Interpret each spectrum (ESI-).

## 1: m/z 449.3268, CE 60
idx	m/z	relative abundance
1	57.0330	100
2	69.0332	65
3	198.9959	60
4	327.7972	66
Best ion formula, uncertain: C27H45O5-. Some main peaks are unassigned, so the spectrum may be mixed. Elutes at 362 s.

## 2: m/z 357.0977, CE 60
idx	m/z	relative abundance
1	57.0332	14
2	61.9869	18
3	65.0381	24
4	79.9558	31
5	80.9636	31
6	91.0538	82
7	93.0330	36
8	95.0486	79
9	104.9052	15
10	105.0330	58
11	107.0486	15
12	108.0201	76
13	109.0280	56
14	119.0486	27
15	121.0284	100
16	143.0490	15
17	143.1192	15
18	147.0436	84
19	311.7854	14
Best ion formula, uncertain: C19H17O7-. Some main peaks are unassigned, so the spectrum may be mixed. Elutes at 229 s.

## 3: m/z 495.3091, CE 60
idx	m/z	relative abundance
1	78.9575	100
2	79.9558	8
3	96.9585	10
Best ion formula, uncertain: C29H44NaO5-. This ion alone may not settle the call. Some main peaks are unassigned, so the spectrum may be mixed. Elutes at 339 s.

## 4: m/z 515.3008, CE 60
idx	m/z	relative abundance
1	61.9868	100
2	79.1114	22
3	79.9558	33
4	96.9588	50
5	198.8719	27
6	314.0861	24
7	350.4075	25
Best ion formula, uncertain: C30H43O7-. A better scan would help confirm this. Some main peaks are unassigned, so the spectrum may be mixed. Elutes at 289 s.

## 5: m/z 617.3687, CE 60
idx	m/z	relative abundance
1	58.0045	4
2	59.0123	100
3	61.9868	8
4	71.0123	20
Best ion formula, uncertain: C35H53O9-. Some main peaks are unassigned, so the spectrum may be mixed. Elutes at 354 s.

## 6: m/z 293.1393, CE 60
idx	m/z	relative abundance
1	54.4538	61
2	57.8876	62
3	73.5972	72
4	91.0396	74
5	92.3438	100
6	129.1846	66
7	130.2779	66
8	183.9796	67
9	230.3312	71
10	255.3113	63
Best ion formula, uncertain: C16H21O5-. Some main peaks are unassigned, so the spectrum may be mixed. Elutes at 300 s.

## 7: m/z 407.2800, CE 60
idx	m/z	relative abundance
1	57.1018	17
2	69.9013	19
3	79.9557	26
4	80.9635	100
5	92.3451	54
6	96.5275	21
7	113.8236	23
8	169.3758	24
Best ion formula, uncertain: C24H39O5-. Some main peaks are unassigned, so the spectrum may be mixed. Elutes at 362 s.

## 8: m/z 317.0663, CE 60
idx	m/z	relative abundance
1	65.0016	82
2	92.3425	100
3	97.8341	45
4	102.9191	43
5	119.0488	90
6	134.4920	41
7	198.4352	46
Best ion formula, uncertain: C16H13O7-. Some main peaks are unassigned, so the spectrum may be mixed. Elutes at 324 s.

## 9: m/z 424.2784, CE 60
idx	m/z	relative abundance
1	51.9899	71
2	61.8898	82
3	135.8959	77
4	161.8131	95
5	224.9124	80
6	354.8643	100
Best ion formula, uncertain: C24H39O6-. What was isolated is the M+1 isotope of that ion. Elutes at 268 s.

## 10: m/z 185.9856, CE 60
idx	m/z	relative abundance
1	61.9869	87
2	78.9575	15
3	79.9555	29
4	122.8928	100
Likely inorganic or metal-containing ion. Elutes at 92 s.

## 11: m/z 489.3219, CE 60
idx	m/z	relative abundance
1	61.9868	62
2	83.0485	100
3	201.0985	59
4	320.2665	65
Best ion formula, uncertain: C29H45O6-. Some main peaks are unassigned, so the spectrum may be mixed. Elutes at 304 s.

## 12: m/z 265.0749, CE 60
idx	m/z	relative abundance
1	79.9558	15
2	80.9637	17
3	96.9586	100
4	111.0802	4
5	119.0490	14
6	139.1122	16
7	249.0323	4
Best ion formula, uncertain: C10H17O6S-. A better scan would help confirm this. Elutes at 231 s.

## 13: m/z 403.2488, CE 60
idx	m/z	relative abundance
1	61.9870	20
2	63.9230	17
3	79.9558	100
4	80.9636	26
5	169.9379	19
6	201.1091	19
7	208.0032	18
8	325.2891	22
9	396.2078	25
Best ion formula, uncertain: C24H35O5-. Some main peaks are unassigned, so the spectrum may be mixed. The spectrum may be mixed. Elutes at 291 s.

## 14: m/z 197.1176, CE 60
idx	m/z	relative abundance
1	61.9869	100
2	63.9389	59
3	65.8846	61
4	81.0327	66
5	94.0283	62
Best ion formula, uncertain: C11H17O3-. This ion alone may not settle the call. Some main peaks are unassigned, so the spectrum may be mixed. Elutes at 208 s.

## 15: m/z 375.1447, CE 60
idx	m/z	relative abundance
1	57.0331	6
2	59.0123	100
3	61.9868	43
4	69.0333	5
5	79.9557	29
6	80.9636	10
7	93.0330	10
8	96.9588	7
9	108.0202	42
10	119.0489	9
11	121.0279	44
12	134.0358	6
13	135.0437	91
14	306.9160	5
Best ion formula, uncertain: C20H23O7-. This ion alone may not settle the call. Some main peaks are unassigned, so the spectrum may be mixed. Elutes at 240 s.

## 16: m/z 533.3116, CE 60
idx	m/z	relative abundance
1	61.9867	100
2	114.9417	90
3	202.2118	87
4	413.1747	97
Best ion formula, uncertain: C30H45O8-. This ion alone may not settle the call. Some main peaks are unassigned, so the spectrum may be mixed. Elutes at 319 s.

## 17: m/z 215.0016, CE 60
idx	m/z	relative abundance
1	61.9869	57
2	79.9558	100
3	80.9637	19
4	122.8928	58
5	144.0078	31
Likely inorganic or metal-containing ion. Elutes at 180 s.

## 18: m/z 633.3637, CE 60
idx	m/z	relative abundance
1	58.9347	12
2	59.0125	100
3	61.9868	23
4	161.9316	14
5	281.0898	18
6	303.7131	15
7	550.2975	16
Best ion formula, uncertain: C35H53O10-. A better scan would help confirm this. Elutes at 300 s.

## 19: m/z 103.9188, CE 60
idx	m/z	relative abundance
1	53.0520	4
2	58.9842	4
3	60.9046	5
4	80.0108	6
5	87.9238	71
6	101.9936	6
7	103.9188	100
Likely inorganic or metal-containing ion. Elutes at 58 s.

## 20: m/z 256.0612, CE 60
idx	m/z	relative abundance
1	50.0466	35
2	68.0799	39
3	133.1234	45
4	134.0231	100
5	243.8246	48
Best ion formula, uncertain: C14H10NO4-. Some main peaks are unassigned, so the spectrum may be mixed. Elutes at 272 s.

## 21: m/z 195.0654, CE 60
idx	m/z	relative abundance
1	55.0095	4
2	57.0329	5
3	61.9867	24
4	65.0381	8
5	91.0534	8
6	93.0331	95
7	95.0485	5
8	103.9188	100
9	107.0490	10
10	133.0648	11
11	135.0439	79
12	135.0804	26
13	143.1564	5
Mass differences fit C2H4O2 to 135.0439. No confident formula. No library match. Elutes at 233 s.

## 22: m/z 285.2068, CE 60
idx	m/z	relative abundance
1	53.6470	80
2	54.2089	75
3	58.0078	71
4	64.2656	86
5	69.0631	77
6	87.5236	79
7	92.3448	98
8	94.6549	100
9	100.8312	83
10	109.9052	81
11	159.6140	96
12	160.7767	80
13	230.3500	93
Composition C16H29O4-; not identified further. Some main peaks are unassigned, so the spectrum may be mixed. Elutes at 302 s.

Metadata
Organism: Rattus norvegicus
MS platform: Thermo Q Exactive Orbitrap
Time: 2 weeks
Dose: 0.315 g/kg body weight
Health: CCl4-induced liver fibrosis
Treatment: Rhododendron molle extract
Material: feces
This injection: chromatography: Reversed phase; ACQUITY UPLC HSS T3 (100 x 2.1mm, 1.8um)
Dataset: Bashaga Mongolian medicine anti-liver based on ' intestinal flora-tryptophan metabolism-liver axis ' Study on the mechanism of fiber action
